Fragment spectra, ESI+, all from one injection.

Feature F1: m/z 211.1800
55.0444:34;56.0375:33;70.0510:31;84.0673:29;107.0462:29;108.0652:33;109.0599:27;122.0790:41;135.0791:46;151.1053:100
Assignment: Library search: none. Formula: undetermined. Retention time: 1.0 min.

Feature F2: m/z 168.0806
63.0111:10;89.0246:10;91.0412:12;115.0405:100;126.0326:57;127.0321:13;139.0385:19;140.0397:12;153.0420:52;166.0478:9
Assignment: Ion formula probably C12H10N+. May be an in-source fragment. Retention time: 0.9 min.

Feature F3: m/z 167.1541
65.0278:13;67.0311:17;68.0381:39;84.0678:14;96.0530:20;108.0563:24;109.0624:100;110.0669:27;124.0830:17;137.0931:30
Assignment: Ion formula C10H19N2+; adduct and structure open. This scan alone may not settle the call. Much of the strong signal is not assigned to this ion. Retention time: 1.2 min.

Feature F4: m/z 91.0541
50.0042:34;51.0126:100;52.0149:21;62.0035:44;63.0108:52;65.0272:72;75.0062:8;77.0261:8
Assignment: Ion formula C7H7+; adduct and structure open. This scan alone may not settle the call. Much of the strong signal is not assigned to this ion. Retention time: 1.2 min.

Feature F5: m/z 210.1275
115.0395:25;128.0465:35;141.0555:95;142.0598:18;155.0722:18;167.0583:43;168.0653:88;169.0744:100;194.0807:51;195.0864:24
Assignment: Ion formula probably C15H16N+. This scan alone may not settle the call. Much of the strong signal is not assigned to this ion. Retention time: 1.2 min.

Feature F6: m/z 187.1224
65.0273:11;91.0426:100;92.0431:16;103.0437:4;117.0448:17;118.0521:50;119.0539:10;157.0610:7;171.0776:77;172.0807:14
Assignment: Ion C12H15N2+, likely [M+H]+ of C12H14N2; structure open. This scan alone may not settle the call. Retention time: 1.2 min.
Peak assignments: 117.0448 = C7H5N2+ loss of C5H10

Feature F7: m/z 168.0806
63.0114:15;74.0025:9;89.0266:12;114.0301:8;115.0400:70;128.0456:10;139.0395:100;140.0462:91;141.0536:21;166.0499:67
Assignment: Ion formula probably C12H10N+. Much of the strong signal is not assigned to this ion. Retention time: 1.0 min.

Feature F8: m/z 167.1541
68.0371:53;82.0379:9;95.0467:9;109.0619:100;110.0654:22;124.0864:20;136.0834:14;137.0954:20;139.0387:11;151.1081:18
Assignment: Ion formula probably C10H19N2+. This scan alone may not settle the call. Much of the strong signal is not assigned to this ion. Retention time: 1.1 min.

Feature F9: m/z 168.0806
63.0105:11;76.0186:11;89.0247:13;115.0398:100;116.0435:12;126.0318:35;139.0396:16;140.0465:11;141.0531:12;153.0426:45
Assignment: Ion formula probably C12H10N+. May be an in-source fragment. Much of the strong signal is not assigned to this ion. Retention time: 0.9 min.

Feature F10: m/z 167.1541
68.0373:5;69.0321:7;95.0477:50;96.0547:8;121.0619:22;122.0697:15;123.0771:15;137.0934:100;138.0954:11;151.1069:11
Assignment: Ion formula probably C10H19N2+. This scan alone may not settle the call. Much of the strong signal is not assigned to this ion. Retention time: 1.0 min.

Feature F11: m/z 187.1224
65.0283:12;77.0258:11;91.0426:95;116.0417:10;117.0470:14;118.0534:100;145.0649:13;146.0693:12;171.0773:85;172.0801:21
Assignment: Ion C12H15N2+, likely [M+H]+ of C12H14N2; structure open. This scan alone may not settle the call. Retention time: 1.2 min.

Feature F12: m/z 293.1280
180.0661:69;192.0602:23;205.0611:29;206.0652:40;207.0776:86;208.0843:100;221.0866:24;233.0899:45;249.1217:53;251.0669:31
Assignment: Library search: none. Formula: undetermined. Retention time: 1.0 min.

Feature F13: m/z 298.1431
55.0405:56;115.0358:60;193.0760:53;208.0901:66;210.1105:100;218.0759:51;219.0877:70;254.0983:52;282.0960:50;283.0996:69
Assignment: Ion formula probably C18H20NO3+. Much of the strong signal is not assigned to this ion. Retention time: 0.9 min.

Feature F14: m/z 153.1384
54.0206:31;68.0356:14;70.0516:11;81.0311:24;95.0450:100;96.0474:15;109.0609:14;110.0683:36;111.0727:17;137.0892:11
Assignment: Ion formula C9H17N2+; adduct and structure open. This scan alone may not settle the call. Much of the strong signal is not assigned to this ion. Retention time: 0.9 min.

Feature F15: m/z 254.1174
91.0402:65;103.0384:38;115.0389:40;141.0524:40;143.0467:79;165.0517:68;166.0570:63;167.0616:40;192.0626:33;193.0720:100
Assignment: Ion formula probably C16H16NO2+. This scan alone may not settle the call. Much of the strong signal is not assigned to this ion. Retention time: 1.0 min.

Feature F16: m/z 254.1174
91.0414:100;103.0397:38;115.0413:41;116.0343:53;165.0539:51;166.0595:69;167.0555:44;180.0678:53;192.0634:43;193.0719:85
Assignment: Ion formula C16H16NO2+; adduct and structure open. This scan alone may not settle the call. Much of the strong signal is not assigned to this ion. Retention time: 1.0 min.

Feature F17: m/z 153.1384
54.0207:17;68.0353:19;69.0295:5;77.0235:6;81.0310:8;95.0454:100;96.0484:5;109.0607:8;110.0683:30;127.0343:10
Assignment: Ion formula C9H17N2+; adduct and structure open. This scan alone may not settle the call. Much of the strong signal is not assigned to this ion. Retention time: 0.9 min.

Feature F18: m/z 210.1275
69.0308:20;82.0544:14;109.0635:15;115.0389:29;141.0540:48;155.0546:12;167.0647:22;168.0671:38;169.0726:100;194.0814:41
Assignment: Ion formula C15H16N+; adduct and structure open. This scan alone may not settle the call. Much of the strong signal is not assigned to this ion. Retention time: 1.0 min.

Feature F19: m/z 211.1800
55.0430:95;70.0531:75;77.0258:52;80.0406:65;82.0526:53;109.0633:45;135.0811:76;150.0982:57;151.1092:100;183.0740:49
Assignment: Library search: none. Formula: undetermined. Retention time: 1.0 min.

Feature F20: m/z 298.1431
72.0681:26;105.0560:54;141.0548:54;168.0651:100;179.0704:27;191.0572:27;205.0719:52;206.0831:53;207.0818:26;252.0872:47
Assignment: Ion formula probably C18H20NO3+. Retention time: 1.1 min.
Peak assignments: 105.0560 = C4H9O3+ loss of C14H11N | 141.0548 = C7H9O3+ loss of C11H11N | 168.0651 = C8H10NO3+ loss of C10H10 | 179.0704 = C10H11O3+ loss of C8H9N | 207.0818 = C15H11O+ loss of C3H9NO2

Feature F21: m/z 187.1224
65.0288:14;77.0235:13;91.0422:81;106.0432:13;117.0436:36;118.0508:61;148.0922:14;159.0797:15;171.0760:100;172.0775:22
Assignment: Ion formula C12H15N2+; adduct and structure open. This scan alone may not settle the call. Much of the strong signal is not assigned to this ion. Retention time: 1.2 min.

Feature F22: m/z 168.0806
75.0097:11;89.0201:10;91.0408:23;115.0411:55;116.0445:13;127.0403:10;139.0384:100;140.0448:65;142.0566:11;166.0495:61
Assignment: Ion formula probably C12H10N+. Retention time: 1.0 min.

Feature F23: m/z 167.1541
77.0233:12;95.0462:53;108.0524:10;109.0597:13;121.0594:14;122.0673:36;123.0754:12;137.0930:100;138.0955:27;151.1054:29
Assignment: Ion formula probably C10H19N2+. This scan alone may not settle the call. Much of the strong signal is not assigned to this ion. Retention time: 1.1 min.

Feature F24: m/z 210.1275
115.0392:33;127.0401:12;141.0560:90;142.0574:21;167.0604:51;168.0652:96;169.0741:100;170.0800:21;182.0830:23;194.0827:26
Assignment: Ion formula C15H16N+; adduct and structure open. This scan alone may not settle the call. Much of the strong signal is not assigned to this ion. Retention time: 0.9 min.

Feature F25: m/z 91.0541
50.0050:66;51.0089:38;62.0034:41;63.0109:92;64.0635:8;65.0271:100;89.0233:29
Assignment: Ion formula probably C7H7+. This scan alone may not settle the call. Much of the strong signal is not assigned to this ion. Retention time: 1.2 min.

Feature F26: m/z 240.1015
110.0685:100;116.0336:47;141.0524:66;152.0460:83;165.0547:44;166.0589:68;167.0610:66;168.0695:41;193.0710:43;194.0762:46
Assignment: Ion formula probably C15H14NO2+. This scan alone may not settle the call. Much of the strong signal is not assigned to this ion. Retention time: 0.9 min.

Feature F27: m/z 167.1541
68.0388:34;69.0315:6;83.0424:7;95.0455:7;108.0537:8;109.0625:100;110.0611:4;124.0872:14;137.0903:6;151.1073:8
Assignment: Ion formula probably C10H19N2+. This scan alone may not settle the call. Much of the strong signal is not assigned to this ion. Retention time: 1.2 min.

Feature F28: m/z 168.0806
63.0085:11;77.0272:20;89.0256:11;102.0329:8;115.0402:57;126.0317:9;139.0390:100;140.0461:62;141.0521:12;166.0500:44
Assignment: Ion formula probably C12H10N+. Much of the strong signal is not assigned to this ion. Retention time: 1.0 min.

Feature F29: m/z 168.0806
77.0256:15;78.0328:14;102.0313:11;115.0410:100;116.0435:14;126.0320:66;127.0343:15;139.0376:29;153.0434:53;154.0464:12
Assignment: Ion formula probably C12H10N+. May be an in-source fragment. Much of the strong signal is not assigned to this ion. Retention time: 0.9 min.

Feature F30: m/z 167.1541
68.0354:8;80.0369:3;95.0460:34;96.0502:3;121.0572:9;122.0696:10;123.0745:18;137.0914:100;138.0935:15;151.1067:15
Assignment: Ion formula probably C10H19N2+. This scan alone may not settle the call. Much of the strong signal is not assigned to this ion. Retention time: 1.1 min.

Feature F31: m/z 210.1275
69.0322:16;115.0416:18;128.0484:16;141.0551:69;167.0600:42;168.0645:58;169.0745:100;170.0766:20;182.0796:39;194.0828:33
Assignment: Ion formula C15H16N+; adduct and structure open. This scan alone may not settle the call. Much of the strong signal is not assigned to this ion. Retention time: 1.0 min.

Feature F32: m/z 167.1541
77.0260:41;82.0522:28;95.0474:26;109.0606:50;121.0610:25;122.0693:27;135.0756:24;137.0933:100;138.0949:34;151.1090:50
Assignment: Ion formula probably C10H19N2+. This scan alone may not settle the call. Much of the strong signal is not assigned to this ion. Retention time: 1.1 min.

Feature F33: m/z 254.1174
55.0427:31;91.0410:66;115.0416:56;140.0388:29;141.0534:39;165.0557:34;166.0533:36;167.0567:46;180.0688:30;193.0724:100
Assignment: Ion formula probably C16H16NO2+. This scan alone may not settle the call. Much of the strong signal is not assigned to this ion. Retention time: 1.0 min.

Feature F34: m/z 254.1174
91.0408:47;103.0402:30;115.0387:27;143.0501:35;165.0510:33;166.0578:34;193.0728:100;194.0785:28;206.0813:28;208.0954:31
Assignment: Ion formula C16H16NO2+; adduct and structure open. This scan alone may not settle the call. Much of the strong signal is not assigned to this ion. Retention time: 1.0 min.

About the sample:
Species named by the depositors: Marine sponges, algae and tunicates
Study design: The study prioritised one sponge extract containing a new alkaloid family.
Extract: n-BuOH partition of EtOH extract
Method: UPLC-QTOF MS/MS, Agilent 6545
Material: marine sponge n-BuOH extract
Project: Marine Specimens Lab
